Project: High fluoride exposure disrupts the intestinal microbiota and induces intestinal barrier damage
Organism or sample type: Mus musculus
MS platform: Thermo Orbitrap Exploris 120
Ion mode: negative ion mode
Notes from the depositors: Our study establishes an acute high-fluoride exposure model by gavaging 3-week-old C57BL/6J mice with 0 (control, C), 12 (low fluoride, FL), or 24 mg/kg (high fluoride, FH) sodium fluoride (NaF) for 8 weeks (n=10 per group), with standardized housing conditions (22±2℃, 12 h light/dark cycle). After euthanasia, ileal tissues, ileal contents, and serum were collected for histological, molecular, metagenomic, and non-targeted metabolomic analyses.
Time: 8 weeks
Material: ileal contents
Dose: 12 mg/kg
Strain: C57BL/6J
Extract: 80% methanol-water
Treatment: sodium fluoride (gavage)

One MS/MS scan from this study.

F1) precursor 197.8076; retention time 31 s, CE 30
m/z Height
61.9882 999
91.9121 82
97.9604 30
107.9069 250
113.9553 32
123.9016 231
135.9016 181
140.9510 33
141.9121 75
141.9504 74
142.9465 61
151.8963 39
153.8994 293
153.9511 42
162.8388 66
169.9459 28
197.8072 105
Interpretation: Reads as inorganic or metal-containing ion. The spectrum may be mixed.
